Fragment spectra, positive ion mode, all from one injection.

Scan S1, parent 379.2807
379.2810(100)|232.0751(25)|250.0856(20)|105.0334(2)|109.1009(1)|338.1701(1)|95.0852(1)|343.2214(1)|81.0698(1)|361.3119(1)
Ion formula probably C21H40NaO4+. The call may need more than this one scan. Retention 6.4 min.

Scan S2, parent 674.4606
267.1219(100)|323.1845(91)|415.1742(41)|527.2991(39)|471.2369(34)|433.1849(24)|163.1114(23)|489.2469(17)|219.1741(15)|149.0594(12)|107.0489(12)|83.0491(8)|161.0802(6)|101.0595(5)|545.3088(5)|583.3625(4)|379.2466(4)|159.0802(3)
Likely CC(C)(C)c1cc(CCC(=O)OCC(CO)(CO)COC(=O)CCc2cc(C(C)(C)C)c(O)c(C(C)(C)C)c2)cc(C(C)(C)C)c1O (C39H60O8, [M+NH4]+). Likely class: Benzene and substituted derivatives. Confidence 0.77. Retention 6.5 min.
Annotated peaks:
83.0491 C5H7O+
101.0595 C5H9O2+
107.0489 C7H7O+ hydroxybenzyl
149.0594 C9H9O2+
161.0802 C7H13O4+
163.1114 C11H15O+
219.1741 C15H23O+
267.1219 C14H19O5+
323.1845 C18H27O5+
433.1849 C23H29O8+
489.2469 C27H37O8+
545.3088 C31H45O8+
Possible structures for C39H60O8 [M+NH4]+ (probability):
CC(C)(C)c1cc(CCC(=O)OCC(CO)(CO)COC(=O)CCc2cc(C(C)(C)C)c(O)c(C(C)(C)C)c2)cc(C(C)(C)C)c1O (77%)
none of these (23%)

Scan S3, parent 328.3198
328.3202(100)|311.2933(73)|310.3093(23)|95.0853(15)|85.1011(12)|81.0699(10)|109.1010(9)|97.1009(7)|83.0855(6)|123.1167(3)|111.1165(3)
Likely NAE 18:0, CCCCCCCCCCCCCCCCCC(=O)NCCO or a close isomer (C20H41NO2, [M+H]+). Likely class: Organonitrogen compounds. Confidence 0.82. Retention 6.5 min.
Annotated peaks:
81.0699 C6H9+
83.0855 C6H11+
85.1011 C6H13+
95.0853 C7H11+
97.1009 C7H13+
109.1010 C8H13+
123.1167 C9H15+
310.3093 C20H40NO+
311.2933 C20H39O2+
328.3202 C20H42NO2+ precursor
Possible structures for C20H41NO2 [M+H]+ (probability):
NAE 18:0, CCCCCCCCCCCCCCCCCC(=O)NCCO (82%)
none of these (18%)

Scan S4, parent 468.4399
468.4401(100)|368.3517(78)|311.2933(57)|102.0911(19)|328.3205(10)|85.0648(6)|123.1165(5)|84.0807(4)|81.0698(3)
Likely CCCCCCCCCCCCCCCCCC(=O)OCCN1C(C)(C)CC(O)CC1(C)C or a close isomer (C29H57NO3, [M+H]+). Likely class: Fatty Acyls. Confidence 0.71. Retention 6.5 min.
Annotated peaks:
81.0698 C6H9+
84.0807 C5H10N+
85.0648 C5H9O+
102.0911 C5H12NO+
123.1165 C9H15+
311.2933 C20H39O2+
328.3205 C20H42NO2+
368.3517 C23H46NO2+
468.4401 C29H58NO3+ precursor
Possible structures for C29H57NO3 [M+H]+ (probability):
CCCCCCCCCCCCCCCCCC(=O)OCCN1C(C)(C)CC(O)CC1(C)C (71%)
none of these (29%)

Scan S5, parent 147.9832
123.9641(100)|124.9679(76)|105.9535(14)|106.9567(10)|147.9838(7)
Reads as inorganic or metal-containing ion. Confidence 0.80. Retention 6.5 min.

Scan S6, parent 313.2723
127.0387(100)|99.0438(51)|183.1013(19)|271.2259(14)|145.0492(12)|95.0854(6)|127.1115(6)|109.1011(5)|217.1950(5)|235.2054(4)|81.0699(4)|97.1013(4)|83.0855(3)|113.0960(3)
Likely formula C19H36O3 ([M+H]+, ion C19H37O3+). Retention 6.6 min.

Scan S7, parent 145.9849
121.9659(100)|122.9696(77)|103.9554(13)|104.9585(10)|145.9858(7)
Reads as inorganic or metal-containing ion. Confidence 0.80. Retention 6.6 min.

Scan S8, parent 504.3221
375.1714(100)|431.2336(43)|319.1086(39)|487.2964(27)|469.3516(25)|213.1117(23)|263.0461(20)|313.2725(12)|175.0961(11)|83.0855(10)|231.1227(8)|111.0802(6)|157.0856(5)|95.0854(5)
[M+NH4]+ of C29H43O4P; best candidate, uncertain: CC(C)(C)c1cc2c(c(C(C)(C)C)c1)OP(=O)(O)Oc1c(cc(C(C)(C)C)cc1C(C)(C)C)C2. Confidence 0.60. Retention 6.7 min.
Annotated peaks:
83.0855 C6H11+
95.0854 C7H11+
111.0802 C7H11O+
263.0461 C13H12O4P+
319.1086 C17H20O4P+
375.1714 C21H28O4P+
431.2336 C25H36O4P+
487.2964 C29H44O4P+
Possible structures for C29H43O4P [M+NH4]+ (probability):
CC(C)(C)c1cc2c(c(C(C)(C)C)c1)OP(=O)(O)Oc1c(cc(C(C)(C)C)cc1C(C)(C)C)C2 (60%)
none of these (40%)

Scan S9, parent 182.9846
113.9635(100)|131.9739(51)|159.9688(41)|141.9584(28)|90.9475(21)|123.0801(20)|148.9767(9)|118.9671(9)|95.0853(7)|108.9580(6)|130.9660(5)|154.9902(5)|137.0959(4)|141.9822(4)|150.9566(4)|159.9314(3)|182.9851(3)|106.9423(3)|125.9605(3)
Reads as iron adduct ion (FeC5H7N2O2+). A better scan would help confirm this. Confidence 0.89. Retention 6.7 min.

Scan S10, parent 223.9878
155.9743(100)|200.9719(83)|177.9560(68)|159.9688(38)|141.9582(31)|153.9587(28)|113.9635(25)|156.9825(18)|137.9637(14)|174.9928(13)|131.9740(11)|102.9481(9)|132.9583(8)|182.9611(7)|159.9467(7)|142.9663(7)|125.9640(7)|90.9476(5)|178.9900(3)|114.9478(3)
Reads as inorganic or metal-containing ion. Confidence 0.80. Retention 6.8 min.

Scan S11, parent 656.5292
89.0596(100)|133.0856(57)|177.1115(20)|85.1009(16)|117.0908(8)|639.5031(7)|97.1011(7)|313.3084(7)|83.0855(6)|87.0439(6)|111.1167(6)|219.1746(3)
Tentatively CCCCCCCCCCCCCCCCOCCOCCOCCOCCOCCOCCOCCOCCOCCO or a related isomer (C34H70O10, [M+NH4]+). Likely class: Organooxygen compounds. Confidence 0.67. Retention 6.9 min.
Annotated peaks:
83.0855 C6H11+
85.1009 C6H13+
87.0439 C4H7O2+
97.1011 C7H13+
111.1167 C8H15+
117.0908 C6H13O2+
313.3084 C20H41O2+
639.5031 C34H71O10+
Possible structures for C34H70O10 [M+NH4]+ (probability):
CCCCCCCCCCCCCCCCOCCOCCOCCOCCOCCOCCOCCOCCOCCO (67%)
none of these (33%)

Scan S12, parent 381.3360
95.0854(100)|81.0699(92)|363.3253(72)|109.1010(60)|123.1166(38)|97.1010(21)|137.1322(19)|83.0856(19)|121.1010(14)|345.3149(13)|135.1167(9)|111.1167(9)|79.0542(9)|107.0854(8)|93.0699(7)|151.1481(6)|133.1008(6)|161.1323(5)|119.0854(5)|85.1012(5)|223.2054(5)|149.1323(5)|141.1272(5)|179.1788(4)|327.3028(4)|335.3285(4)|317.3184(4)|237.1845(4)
A weak lead: FA 24:1;O2, C24H46O4, [M+H-H2O]+. Confidence 0.67. Retention 7.0 min.
Annotated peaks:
79.0542 C6H7+
81.0699 C6H9+
83.0856 C6H11+
85.1012 C6H13+
93.0699 C7H9+
95.0854 C7H11+
97.1010 C7H13+
107.0854 C8H11+
109.1010 C8H13+
111.1167 C8H15+
119.0854 C9H11+
121.1010 C9H13+
123.1166 C9H15+
133.1008 C10H13+
135.1167 C10H15+
137.1322 C10H17+
141.1272 C9H17O+
149.1323 C11H17+
151.1481 C11H19+
161.1323 C12H17+
179.1788 C13H23+
223.2054 C15H27O+
345.3149 C24H41O+
363.3253 C24H43O2+

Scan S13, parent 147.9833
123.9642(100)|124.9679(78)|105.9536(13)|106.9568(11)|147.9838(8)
Reads as inorganic or metal-containing ion. Confidence 0.80. Retention 7.0 min.

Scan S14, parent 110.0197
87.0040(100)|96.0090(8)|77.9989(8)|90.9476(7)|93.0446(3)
Reads as magnesium adduct ion (MgC2H4N3O+). Confidence 0.92. Retention 7.0 min.

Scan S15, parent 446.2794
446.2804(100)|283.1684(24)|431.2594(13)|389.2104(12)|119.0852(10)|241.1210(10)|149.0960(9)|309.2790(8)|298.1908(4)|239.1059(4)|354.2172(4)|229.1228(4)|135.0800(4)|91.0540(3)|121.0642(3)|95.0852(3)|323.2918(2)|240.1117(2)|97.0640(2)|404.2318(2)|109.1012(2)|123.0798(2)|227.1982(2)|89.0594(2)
[M]+ of C27H41ClNO2; best candidate, uncertain: Strepthonium A, CC(C)(C)CC(C)(C)c1ccc(OCCOCC[N+](C)(C)Cc2ccccc2)c(Cl)c1. A better scan would help confirm this. Confidence 0.50. Retention 7.0 min.
Annotated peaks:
91.0540 C7H7+
95.0852 C7H11+
97.0640 C6H9O+
109.1012 C8H13+
119.0852 C9H11+
121.0642 C8H9O+
123.0798 C8H11O+
135.0800 C9H11O+
149.0960 C10H13O+
229.1228 C15H17O2+
239.1059 C16H15O2+
241.1210 C16H17O2+
283.1684 C19H23O2+
298.1908 C17H29ClNO+
309.2790 C20H37O2+
354.2172 C20H33ClNO2+
389.2104 C23H32ClNO2+•
431.2594 C26H38ClNO2+•
446.2804 C27H41ClNO2+ precursor
Possible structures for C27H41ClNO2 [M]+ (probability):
Strepthonium A, CC(C)(C)CC(C)(C)c1ccc(OCCOCC[N+](C)(C)Cc2ccccc2)c(Cl)c1 (50%)
none of these (50%)

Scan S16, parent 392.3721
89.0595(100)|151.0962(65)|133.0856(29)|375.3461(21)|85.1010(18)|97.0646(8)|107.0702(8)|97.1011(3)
Likely 2-[2-(2-hexadecoxyethoxy)ethoxy]ethanol, CCCCCCCCCCCCCCCCOCCOCCOCCO or a close isomer (C22H46O4, [M+NH4]+). Likely class: Organooxygen compounds. Confidence 0.71. Retention 7.1 min.
Annotated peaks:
85.1010 C6H13+
97.0646 C6H9O+
107.0702 C4H11O3+
151.0962 C6H15O4+
375.3461 C22H47O4+
Possible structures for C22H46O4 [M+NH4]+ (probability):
2-[2-(2-hexadecoxyethoxy)ethoxy]ethanol, CCCCCCCCCCCCCCCCOCCOCCOCCO (71%)
none of these (29%)

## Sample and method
Species: Homo sapiens
Mass spectrometer: Q Exactive
Preparation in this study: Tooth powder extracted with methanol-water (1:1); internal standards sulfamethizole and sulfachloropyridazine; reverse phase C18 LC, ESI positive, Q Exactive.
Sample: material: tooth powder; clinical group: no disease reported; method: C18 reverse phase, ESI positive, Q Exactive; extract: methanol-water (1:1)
Data set: phase2 1000 teeth
Repository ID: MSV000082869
